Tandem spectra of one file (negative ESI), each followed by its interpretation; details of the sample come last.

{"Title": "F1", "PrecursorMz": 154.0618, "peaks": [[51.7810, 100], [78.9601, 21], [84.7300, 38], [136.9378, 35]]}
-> Composition C6H8N3O2-; not identified further. A better scan would help confirm this. Some main peaks are unassigned, so the spectrum may be mixed. RT 43 s. CE 15.

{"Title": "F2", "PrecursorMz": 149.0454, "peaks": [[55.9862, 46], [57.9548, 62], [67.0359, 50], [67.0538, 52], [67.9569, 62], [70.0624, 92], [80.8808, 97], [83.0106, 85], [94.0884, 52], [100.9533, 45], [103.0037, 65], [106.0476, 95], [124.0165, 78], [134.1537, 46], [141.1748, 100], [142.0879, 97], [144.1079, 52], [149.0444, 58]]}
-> Best ion formula, uncertain: C5H9O5-. Some main peaks are unassigned, so the spectrum may be mixed. RT 47 s. CE 15.

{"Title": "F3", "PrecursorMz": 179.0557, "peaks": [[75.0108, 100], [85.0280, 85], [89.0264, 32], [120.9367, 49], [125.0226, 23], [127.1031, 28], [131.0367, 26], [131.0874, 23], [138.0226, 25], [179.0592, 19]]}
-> Best ion formula, uncertain: C6H11O6-. A better scan would help confirm this. Some main peaks are unassigned, so the spectrum may be mixed. RT 47 s. CE 15.

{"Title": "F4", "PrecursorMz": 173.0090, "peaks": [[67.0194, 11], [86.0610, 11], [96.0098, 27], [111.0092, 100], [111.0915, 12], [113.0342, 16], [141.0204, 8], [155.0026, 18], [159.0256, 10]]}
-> Ion C6H5O6-, likely [M-H]- of C6H6O6; structure open. RT 50 s. CE 15.
Assigned peaks: 67.0194 C4H3O-; 111.0092 C5H3O3- (CH2O3 lost)
Structure candidates for C6H6O6 [M-H]-, most likely first: 3,4-dihydroxy-6-(hydroxymethyl)pyran-2,5-dione, O=C1OC(CO)C(=O)C(O)=C1O: 20%; 2-[(Z)-1,2-dihydroxyethenyl]-3,4-dihydroxy-2H-furan-5-one, O=C1OC(C(O)=CO)C(O)=C1O: 8%; O=C1OC2C(O)C(=O)OC2C1O: 7%; other: 65%

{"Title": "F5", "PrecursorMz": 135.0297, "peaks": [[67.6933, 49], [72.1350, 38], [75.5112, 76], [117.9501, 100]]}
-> Composition C4H7O5-; not identified further. A better scan would help confirm this. Some main peaks are unassigned, so the spectrum may be mixed. RT 50 s. CE 15.

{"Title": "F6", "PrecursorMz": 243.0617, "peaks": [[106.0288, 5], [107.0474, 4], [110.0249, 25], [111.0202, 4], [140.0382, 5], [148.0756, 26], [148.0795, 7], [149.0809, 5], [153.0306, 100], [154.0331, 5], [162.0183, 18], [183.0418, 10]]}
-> [M-H]- of C9H12N2O6; best candidate, uncertain: Pseudouridine, O=c1[nH]cc(C2OC(CO)C(O)C2O)c(=O)[nH]1. Class: Nucleoside and nucleotide analogues. RT 51 s. CE 15.
Assigned peaks: 106.0288 C6H4NO-; 107.0474 C2H7N2O3-; 110.0249 C5H4NO2-; 111.0202 C4H3N2O2-; 153.0306 C6H5N2O3- (C3H6O3 lost); 183.0418 C7H7N2O4- (C2H4O2 lost)
Structure candidates for C9H12N2O6 [M-H]-, most likely first: Pseudouridine, O=c1[nH]cc(C2OC(CO)C(O)C2O)c(=O)[nH]1: 58%; 5-(3,4,5-trihydroxyoxan-2-yl)-1H-pyrimidine-2,4-dione, O=c1[nH]cc(C2OCC(O)C(O)C2O)c(=O)[nH]1: 19%; other: 23%

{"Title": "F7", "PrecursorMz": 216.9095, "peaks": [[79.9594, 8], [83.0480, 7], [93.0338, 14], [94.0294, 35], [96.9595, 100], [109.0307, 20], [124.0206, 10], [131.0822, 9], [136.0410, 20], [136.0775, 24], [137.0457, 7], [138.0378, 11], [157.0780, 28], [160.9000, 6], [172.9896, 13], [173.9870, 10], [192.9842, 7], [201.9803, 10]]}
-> Reads as inorganic or metal-containing ion. A better scan would help confirm this. RT 54 s. CE 15.

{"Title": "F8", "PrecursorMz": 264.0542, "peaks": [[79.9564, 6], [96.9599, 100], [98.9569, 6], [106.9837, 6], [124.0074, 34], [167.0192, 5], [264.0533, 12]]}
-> Best ion formula, uncertain: C9H14NO6S-. The call may need more than this one scan. RT 56 s. CE 15.
Assigned peaks: 96.9599 HO4S-; 124.0074 C2H6NO3S-; 264.0533 C9H14NO6S- (precursor)

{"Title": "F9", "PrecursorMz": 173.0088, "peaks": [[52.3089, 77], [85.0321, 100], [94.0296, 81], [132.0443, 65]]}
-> Ion C6H5O6-, likely [M-H]- of C6H6O6; structure open. Some main peaks are unassigned, so the spectrum may be mixed. RT 57 s. CE 15.

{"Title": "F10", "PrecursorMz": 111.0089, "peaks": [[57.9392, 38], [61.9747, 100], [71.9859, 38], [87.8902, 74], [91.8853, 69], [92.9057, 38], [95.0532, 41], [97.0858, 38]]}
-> Best ion formula, uncertain: C5H3O3-. Some main peaks are unassigned, so the spectrum may be mixed. RT 60 s. CE 15.

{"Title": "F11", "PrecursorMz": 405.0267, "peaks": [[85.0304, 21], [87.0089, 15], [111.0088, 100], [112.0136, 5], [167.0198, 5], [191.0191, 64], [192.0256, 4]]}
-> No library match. Formula: undetermined. RT 61 s. CE 15.

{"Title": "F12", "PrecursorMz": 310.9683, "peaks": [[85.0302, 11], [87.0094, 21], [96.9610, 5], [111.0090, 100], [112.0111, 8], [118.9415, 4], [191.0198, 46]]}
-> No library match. Formula: undetermined. RT 62 s. CE 15.

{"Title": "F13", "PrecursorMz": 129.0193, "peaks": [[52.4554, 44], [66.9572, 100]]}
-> Composition C5H5O4-; not identified further. This ion alone may not settle the call. Some main peaks are unassigned, so the spectrum may be mixed. RT 65 s. CE 15.

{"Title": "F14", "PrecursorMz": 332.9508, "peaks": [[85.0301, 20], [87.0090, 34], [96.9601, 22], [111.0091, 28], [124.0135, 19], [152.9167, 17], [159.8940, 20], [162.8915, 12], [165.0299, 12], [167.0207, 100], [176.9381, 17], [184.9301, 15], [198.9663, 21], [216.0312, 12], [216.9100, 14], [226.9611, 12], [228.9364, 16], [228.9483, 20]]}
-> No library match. Formula: undetermined. RT 66 s. CE 15.

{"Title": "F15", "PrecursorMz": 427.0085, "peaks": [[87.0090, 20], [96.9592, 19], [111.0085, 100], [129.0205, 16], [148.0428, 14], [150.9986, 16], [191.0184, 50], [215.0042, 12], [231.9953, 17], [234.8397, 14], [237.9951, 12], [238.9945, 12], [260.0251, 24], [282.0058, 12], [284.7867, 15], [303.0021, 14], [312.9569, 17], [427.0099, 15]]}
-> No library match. Ranked ion formulas (unconfirmed): C15H11N2O11S-, score 0.09. RT 70 s. CE 15.

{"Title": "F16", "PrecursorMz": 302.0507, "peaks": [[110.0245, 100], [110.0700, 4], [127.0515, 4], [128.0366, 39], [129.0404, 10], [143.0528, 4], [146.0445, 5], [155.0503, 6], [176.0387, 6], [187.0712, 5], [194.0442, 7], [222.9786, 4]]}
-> Ion C11H12NO9-, likely [M-H]- of C11H13NO9; structure open. A better scan would help confirm this. RT 73 s. CE 15.
Assigned peaks: 110.0245 C5H4NO2-; 128.0366 C5H6NO3-
Structure candidates for C11H13NO9 [M-H]-, most likely first: O=C(O)CCC(C(=O)O)N1C(=O)CC(O)(CC(=O)O)C1=O: 11%; O=C(O)C=C(CC(=O)NC(CCC(=O)O)C(=O)O)C(=O)O (in silico): 10%; other: 79%

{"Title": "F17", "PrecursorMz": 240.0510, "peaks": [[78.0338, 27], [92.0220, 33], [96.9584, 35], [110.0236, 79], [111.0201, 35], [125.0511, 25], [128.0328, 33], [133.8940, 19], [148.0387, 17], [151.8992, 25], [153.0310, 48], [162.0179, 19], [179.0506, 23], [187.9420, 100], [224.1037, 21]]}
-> Composition C10H10NO6-; not identified further. A better scan would help confirm this. Some main peaks are unassigned, so the spectrum may be mixed. RT 74 s. CE 15.

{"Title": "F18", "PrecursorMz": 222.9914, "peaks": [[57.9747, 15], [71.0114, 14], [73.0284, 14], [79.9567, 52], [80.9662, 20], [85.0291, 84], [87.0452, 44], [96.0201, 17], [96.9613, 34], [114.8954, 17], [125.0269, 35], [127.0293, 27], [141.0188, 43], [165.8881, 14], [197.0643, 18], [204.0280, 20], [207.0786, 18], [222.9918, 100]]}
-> Best ion formula, uncertain: C6H7O7S-. RT 75 s. CE 15.
Assigned peaks: 73.0284 C3H5O2-; 80.9662 HO3S-; 85.0291 C4H5O2-; 87.0452 C4H7O2-; 96.9613 HO4S-; 141.0188 C6H5O4- (H2O3S lost); 222.9918 C6H7O7S- (precursor)

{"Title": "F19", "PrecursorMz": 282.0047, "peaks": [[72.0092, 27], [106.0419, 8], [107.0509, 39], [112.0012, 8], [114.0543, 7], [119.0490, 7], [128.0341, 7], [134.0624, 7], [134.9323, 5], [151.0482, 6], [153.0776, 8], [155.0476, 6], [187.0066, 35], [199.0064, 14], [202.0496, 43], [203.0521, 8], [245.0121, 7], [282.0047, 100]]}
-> [M+Na-2H]- of C9H11NO6S; best candidate, uncertain: tyrosine O-sulfate, NC(Cc1ccc(OS(=O)(=O)O)cc1)C(=O)O. Class: Carboxylic acids and derivatives. This ion alone may not settle the call. RT 76 s. CE 15.
Assigned peaks: 72.0092 C2H2NO2-; 107.0509 C7H7O-; 112.0012 C2H3NNaO3-; 134.0624 C8H8NO-; 155.0476 C9H8NaO-; 187.0066 C7H7O4S- (C2H2NNaO2 lost); 202.0496 C9H9NNaO3- (SO3 lost); 245.0121 C9H9O6S- (NNa lost); 282.0047 C9H9NNaO6S- (precursor)

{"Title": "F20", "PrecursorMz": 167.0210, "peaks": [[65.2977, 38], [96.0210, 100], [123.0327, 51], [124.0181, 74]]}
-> [M-H]- of C5H4N4O3; best candidate, uncertain: Uric acid, O=c1[nH]c(=O)c2[nH]c(O)nc2[nH]1. RT 79 s. CE 15.
Assigned peaks: 96.0210 C3H2N3O- (C2HNO2 lost); 123.0327 C4H3N4O- (CO2 lost)
Structure candidates for C5H4N4O3 [M-H]-, most likely first: Uric acid, O=c1[nH]c(=O)c2[nH]c(O)nc2[nH]1: 51%; 3-hydroxy-7H-purine-2,6-dione, O=c1[nH]c(=O)n(O)c2nc[nH]c12: 6%; other: 43%

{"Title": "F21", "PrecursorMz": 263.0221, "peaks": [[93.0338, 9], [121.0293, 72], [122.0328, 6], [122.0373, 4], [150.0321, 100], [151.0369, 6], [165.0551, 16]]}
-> Best ion formula, uncertain: C9H11O7S-. RT 81 s. CE 15.
Assigned peaks: 93.0338 C6H5O-; 121.0293 C7H5O2-; 165.0551 C9H9O3- (H2O4S lost)
Structure candidates for C9H12O7S [M-H]-, most likely first: COc1cc(C(O)CO)ccc1OS(=O)(=O)O: 46%; other: 54%

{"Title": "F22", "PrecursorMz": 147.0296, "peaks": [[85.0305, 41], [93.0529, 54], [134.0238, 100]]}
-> Composition C5H7O5-; not identified further. A better scan would help confirm this. Some main peaks are unassigned, so the spectrum may be mixed. RT 82 s. CE 15.

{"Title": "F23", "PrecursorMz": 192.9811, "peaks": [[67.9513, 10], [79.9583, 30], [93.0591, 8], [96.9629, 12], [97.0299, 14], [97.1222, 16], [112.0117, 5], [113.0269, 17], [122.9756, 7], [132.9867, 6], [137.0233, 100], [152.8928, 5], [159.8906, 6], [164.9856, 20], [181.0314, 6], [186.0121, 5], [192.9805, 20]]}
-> Best ion formula, uncertain: C5H5O6S-. Some main peaks are unassigned, so the spectrum may be mixed. RT 83 s. CE 15.

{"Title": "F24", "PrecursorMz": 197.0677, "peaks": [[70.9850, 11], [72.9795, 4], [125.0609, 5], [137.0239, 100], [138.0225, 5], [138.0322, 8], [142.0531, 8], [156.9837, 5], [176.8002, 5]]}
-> Best ion formula, uncertain: C7H9N4O3-. A better scan would help confirm this. RT 84 s. CE 15.

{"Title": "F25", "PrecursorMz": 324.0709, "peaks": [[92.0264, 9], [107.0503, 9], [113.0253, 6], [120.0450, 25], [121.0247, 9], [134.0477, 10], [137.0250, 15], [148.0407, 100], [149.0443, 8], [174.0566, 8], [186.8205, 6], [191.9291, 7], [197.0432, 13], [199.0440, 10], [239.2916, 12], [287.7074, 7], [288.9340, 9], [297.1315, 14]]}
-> Best ion formula, uncertain: C14H14NO8-. A better scan would help confirm this. RT 88 s. CE 15.
Assigned peaks: 107.0503 C7H7O-; 113.0253 C5H5O3-; 120.0450 C7H6NO-; 137.0250 C7H5O3-; 148.0407 C8H6NO2-; 174.0566 C10H8NO2-

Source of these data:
Mass spectrometer: Waters SYNAPT G2-S
